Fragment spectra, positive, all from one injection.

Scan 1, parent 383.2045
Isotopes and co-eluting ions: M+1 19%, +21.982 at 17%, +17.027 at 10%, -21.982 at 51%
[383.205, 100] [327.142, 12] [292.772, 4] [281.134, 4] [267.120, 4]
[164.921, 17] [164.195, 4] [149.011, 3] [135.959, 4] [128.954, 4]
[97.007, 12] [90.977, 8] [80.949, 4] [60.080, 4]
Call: Ion formula probably C18H32NaO7+. RT 4.3 min. CE 27.5.

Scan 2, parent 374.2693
[361.237, 13] [306.852, 14] [305.176, 8] [301.180, 100](C19H25O3+ loss of C4H11N) [300.169, 8]
[245.118, 91](C15H17O3+) [177.091, 44](C11H13O2+) [164.921, 12] [125.097, 6](C8H13O+) [121.029, 24](C7H5O2+)
[98.985, 9] [97.009, 4] [90.977, 4] [57.071, 20](C4H9+)
Call: C23H36NO3+; most likely C23H32O3 as [M+NH4]+. No structure assigned. Estimated probability 0.71. The spectrum may be mixed. RT 4.1 min. CE 27.5.

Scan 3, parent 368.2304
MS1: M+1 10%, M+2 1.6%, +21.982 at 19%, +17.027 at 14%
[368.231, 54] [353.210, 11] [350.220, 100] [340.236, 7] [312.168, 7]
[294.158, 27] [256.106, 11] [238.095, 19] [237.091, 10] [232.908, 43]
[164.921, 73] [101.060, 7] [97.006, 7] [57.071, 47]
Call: Ion formula probably C24H31O3+. The selected precursor is its M+1 isotope peak. RT 4.3 min. CE 27.5.

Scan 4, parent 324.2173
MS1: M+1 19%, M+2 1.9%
[233.111, 7] [209.081, 16](C11H13O4+) [200.243, 7] [197.195, 6] [191.070, 8]
[149.024, 100](C8H5O3+) [145.902, 6] [97.008, 21] [80.080, 6] [61.013, 6]
[59.050, 8](C3H7O+) [58.970, 7] [57.071, 22](C4H9+) [56.890, 6]
Call: C18H30NO4+; most likely C18H26O4 as [M+NH4]+. No structure assigned. Likely class: Benzene and substituted derivatives. A better scan would help confirm this. Estimated probability 0.78. RT 4.2 min. CE 27.5.

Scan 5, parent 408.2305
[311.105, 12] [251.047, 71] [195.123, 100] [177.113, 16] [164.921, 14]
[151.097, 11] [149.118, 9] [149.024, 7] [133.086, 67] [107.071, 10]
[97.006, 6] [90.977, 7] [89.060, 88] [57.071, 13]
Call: Small ions: 151.097 C6H15O4+, 149.118 C7H17O3+, 133.086 C6H13O3+, 107.071 C4H11O3+, 89.060 C4H9O2+. No confident formula. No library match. The spectrum may be mixed. RT 4.2 min. CE 27.5.

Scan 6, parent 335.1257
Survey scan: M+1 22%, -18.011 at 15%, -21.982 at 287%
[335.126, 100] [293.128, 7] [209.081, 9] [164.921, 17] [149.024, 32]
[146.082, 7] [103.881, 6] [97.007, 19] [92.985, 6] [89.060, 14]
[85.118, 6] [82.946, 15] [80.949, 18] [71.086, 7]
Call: The ion is C19H20NaO4+. This ion alone may not settle the call. RT 4.2 min. CE 27.5.

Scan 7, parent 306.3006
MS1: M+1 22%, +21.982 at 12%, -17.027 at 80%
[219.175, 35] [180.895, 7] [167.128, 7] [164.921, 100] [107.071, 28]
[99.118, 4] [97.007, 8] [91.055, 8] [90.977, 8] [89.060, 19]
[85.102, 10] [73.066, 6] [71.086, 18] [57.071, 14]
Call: C17H40NO3+; most likely C17H36O3 as [M+NH4]+. No structure assigned. Some main peaks are unassigned, so the spectrum may be mixed. RT 4.2 min. CE 27.5.

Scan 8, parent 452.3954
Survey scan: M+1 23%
[317.197, 12] [239.149, 29](C10H23O6+) [217.108, 14] [177.113, 11] [163.133, 38](C8H19O3+)
[155.071, 31](C8H11O3+) [151.097, 7](C6H15O4+) [149.118, 16](C7H17O3+) [145.123, 26](C8H17O2+) [133.086, 61]
[107.071, 11](C4H11O3+) [89.060, 100] [71.086, 16](C5H11+) [57.071, 17](C4H9+)
Call: C24H54NO6+; most likely C24H50O6 as [M+NH4]+. No structure assigned. Estimated probability 0.79. RT 4.4 min. CE 27.5.
Chance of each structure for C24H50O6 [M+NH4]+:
- CCCCCCCCCCCCCCOCCOCCOCCOCCOCCO: 0.20
- CCCCCCCCCCOCCOCCOCCOCCOCCOCCCC: 0.09
- not listed: 0.71

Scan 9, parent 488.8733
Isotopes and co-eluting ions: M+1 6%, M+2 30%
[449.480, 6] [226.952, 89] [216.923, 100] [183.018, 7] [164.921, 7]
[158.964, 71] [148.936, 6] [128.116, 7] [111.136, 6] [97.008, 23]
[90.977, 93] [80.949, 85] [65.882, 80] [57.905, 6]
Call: Reads as inorganic or metal-containing ion. Estimated probability 0.80. RT 4.3 min. CE 27.5.

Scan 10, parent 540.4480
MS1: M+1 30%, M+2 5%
[327.201, 9] [177.112, 22] [149.118, 15](C7H17O3+) [133.086, 80] [117.092, 4](C6H13O2+)
[107.071, 5](C4H11O3+) [97.008, 8] [89.060, 100] [85.102, 10](C6H13+) [71.086, 14](C5H11+)
[69.071, 4](C5H9+) [66.068, 20] [66.066, 11] [57.071, 18](C4H9+)
Call: [M+NH4]+ of C28H58O8; a weak lead is CCCCCCCCCCCCCCOCCOCCOCCOCCOCCOCCOCCO or something close to it. Likely class: Organooxygen compounds. Estimated probability 0.56. RT 4.2 min. CE 27.5.
Chance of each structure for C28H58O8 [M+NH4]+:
- CCCCCCCCCCCCCCOCCOCCOCCOCCOCCOCCOCCO: 0.56
- not listed: 0.44

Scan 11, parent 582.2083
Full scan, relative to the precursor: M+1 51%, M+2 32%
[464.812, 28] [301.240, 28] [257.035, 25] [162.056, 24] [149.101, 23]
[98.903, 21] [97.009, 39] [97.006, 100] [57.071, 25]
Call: No confident formula. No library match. RT 4.4 min. CE 27.5.

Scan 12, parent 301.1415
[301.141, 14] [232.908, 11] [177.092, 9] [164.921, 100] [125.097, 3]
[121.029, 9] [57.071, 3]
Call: The ion is C16H22NaO4+. This ion alone may not settle the call. Some main peaks are unassigned, so the spectrum may be mixed. The spectrum may be mixed. RT 4.2 min. CE 27.5.

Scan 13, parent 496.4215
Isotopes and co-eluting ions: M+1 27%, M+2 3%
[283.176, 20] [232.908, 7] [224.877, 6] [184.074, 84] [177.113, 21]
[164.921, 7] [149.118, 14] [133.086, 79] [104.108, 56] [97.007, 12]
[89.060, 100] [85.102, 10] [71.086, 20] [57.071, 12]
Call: Small ions: 149.118 C7H17O3+, 133.086 C6H13O3+, 104.108 C5H14NO+, 89.060 C4H9O2+, 85.102 C6H13+. No confident formula. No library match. RT 4.3 min. CE 27.5.

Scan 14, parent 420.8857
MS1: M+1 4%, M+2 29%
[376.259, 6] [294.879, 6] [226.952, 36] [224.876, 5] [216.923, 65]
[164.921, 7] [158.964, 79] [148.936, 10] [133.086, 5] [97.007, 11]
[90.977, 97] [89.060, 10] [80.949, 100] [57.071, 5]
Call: Reads as inorganic or metal-containing ion. Estimated probability 0.80. RT 4.2 min. CE 27.5.

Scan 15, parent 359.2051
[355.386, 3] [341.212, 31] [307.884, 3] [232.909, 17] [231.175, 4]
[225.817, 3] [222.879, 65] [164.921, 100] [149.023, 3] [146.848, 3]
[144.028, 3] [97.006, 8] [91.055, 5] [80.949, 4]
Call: Ion formula probably C21H28NO4+. The selected precursor is its M+1 isotope peak. The spectrum may be mixed. RT 4.3 min. CE 27.5.

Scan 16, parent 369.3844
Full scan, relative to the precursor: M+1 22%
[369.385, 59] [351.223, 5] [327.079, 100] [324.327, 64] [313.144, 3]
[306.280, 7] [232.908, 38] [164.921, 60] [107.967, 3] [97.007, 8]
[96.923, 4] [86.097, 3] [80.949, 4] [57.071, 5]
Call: Ion formula probably C23H49N2O+. Some main peaks are unassigned, so the spectrum may be mixed. RT 4.2 min. CE 27.5.

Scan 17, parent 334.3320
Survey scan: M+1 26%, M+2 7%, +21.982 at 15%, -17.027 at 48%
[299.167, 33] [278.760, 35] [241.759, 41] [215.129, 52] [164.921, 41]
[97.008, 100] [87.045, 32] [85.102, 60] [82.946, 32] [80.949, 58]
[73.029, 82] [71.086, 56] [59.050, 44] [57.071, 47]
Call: Ion formula probably C19H44NO3+. A better scan would help confirm this. Some main peaks are unassigned, so the spectrum may be mixed. RT 4.4 min. CE 27.5.

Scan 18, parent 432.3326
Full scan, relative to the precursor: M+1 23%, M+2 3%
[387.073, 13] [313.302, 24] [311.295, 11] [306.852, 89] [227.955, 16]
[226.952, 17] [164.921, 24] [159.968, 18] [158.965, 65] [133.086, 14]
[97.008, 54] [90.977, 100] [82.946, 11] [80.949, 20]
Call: Ion formula probably C23H46NO6+. This spectrum alone may not be enough to confirm it. Some main peaks are unassigned, so the spectrum may be mixed. RT 4.3 min. CE 27.5.

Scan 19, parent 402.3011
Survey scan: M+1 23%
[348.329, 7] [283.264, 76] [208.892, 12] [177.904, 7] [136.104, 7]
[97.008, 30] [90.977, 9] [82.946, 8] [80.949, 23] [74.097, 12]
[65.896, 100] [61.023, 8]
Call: Ion formula probably C25H40NO3+. A better scan would help confirm this. Some main peaks are unassigned, so the spectrum may be mixed. RT 4.1 min. CE 27.5.

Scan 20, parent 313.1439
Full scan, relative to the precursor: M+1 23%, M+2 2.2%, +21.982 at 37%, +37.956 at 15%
[275.141, 2] [219.079, 3] [215.084, 6] [209.082, 6](C11H13O4+) [191.071, 4]
[159.021, 8] [149.024, 33](C8H5O3+) [97.007, 3] [91.055, 100](C7H7+) [59.050, 4]
[57.071, 3]
Call: Likely Benzyl butyl phthalate, CCCCOC(=O)c1ccccc1C(=O)OCc1ccccc1 or a close isomer (C19H20O4, [M+H]+). Likely class: Benzene and substituted derivatives. Estimated probability 0.83. RT 4.4 min. CE 27.5.
Chance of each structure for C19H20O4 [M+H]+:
- Benzyl butyl phthalate, CCCCOC(=O)c1ccccc1C(=O)OCc1ccccc1: 0.83
- not listed: 0.17

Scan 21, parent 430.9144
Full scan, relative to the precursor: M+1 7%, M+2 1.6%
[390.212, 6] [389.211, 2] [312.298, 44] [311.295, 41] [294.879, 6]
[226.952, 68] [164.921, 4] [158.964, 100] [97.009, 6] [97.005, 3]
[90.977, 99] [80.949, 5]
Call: Probably not a sample metabolite as such: salt cluster ion, C6H6O12Na7+. Estimated probability 0.84. RT 4.3 min. CE 27.5.

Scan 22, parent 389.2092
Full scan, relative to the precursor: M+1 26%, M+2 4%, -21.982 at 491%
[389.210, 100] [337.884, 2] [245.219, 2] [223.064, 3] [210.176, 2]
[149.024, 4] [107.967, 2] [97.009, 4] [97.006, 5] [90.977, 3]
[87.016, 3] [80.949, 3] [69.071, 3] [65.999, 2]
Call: The ion is C24H30NaO3+. This ion alone may not settle the call. RT 4.3 min. CE 27.5.

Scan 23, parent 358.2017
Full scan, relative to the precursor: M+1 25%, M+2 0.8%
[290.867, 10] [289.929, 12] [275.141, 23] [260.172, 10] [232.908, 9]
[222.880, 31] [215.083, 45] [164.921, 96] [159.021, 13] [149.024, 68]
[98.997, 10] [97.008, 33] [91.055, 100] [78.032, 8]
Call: Ion formula probably C21H28NO4+. This spectrum alone may not be enough to confirm it. Some main peaks are unassigned, so the spectrum may be mixed. RT 4.4 min. CE 27.5.

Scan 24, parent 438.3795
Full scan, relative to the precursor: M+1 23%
[266.285, 7] [239.149, 59](C10H23O6+) [195.123, 8](C8H19O5+) [177.113, 15] [164.921, 12]
[151.097, 8](C6H15O4+) [149.118, 13](C7H17O3+) [133.086, 100] [107.071, 6](C4H11O3+) [97.006, 7]
[90.977, 9] [89.060, 88] [71.086, 7](C5H11+) [57.071, 6](C4H9+)
Call: C23H52NO6+; most likely C23H48O6 as [M+NH4]+. No structure assigned. Likely class: Organooxygen compounds. Estimated probability 0.86. RT 4.3 min. CE 27.5.
Chance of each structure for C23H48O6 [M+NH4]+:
- 2-[2-[2-[2-(2-tridecoxyethoxy)ethoxy]ethoxy]ethoxy]ethanol, CCCCCCCCCCCCCOCCOCCOCCOCCOCCO: 0.13
- CCCCCCCCCCCC(C)OCCOCCOCCOCCOCCO (in silico): 0.08
- CCCCCCCC(CCCCC)OCCOCCOCCOCCOCCO: 0.03
- not listed: 0.76

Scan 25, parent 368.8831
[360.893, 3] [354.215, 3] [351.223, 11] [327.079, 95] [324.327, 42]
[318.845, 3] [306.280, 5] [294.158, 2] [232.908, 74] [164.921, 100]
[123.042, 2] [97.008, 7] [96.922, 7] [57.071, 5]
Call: Reads as inorganic or metal-containing ion. Estimated probability 0.80. The spectrum may be mixed. RT 4.2 min. CE 27.5.

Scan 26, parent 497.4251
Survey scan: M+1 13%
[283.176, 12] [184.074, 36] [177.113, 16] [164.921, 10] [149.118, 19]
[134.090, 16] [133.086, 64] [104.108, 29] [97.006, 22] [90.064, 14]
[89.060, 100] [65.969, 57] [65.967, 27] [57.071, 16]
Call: Small ions: 149.118 C7H17O3+, 133.086 C6H13O3+, 104.108 C5H14NO+, 89.060 C4H9O2+. No confident formula. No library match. RT 4.3 min. CE 27.5.

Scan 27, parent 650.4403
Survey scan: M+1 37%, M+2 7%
[184.074, 100](C5H15NO4P+) [97.007, 4] [86.097, 4] [66.012, 3] [66.010, 9]
Call: A weak lead: PC 25:1;O, C33H65NO9P, [M]+. Estimated probability 0.67. RT 4.2 min. CE 27.5.

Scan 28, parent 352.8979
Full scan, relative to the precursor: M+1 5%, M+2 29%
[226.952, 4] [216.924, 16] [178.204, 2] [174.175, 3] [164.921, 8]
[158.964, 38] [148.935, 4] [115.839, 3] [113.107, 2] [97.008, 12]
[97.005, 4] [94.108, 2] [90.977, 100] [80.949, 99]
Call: Reads as inorganic or metal-containing ion. Estimated probability 0.80. RT 4.2 min. CE 27.5.

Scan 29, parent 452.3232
[317.197, 14] [239.149, 34](C10H23O6+) [177.113, 13](C8H17O4+) [163.133, 39](C8H19O3+ from *OCCOCCOCCCC) [155.071, 29](C8H11O3+)
[149.118, 17](C7H17O3+) [145.123, 31](C8H17O2+ from *CCOCCOCCCC) [133.086, 70](C6H13O3+) [107.071, 10](C4H11O3+) [89.060, 100](C4H9O2+)
[85.102, 13](C6H13+) [71.086, 20](C5H11+) [65.935, 12] [57.071, 20](C4H9+ from *CCCC)
Call: [M+NH4]+ of C22H42O8, probably Bis[2-(2-butoxyethoxy)ethyl] hexandioate, CCCCOCCOCCOC(=O)CCCCC(=O)OCCOCCOCCCC. Estimated probability 0.70. The spectrum may be mixed. RT 4.4 min. CE 27.5.
Chance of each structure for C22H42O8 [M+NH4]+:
- Bis[2-(2-butoxyethoxy)ethyl] hexandioate, CCCCOCCOCCOC(=O)CCCCC(=O)OCCOCCOCCCC: 0.70
- not listed: 0.30

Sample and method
Sample origin: Homo sapiens
Instrument: Thermo Q Exactive Orbitrap
Sample: strain: TERT-hWA; treatment: adipogenic differentiation cocktail; extract: ACN phase; method: ACN phase; reversed phase C18; positive mode; material: Adipocyte spheroids; time: day 19
Data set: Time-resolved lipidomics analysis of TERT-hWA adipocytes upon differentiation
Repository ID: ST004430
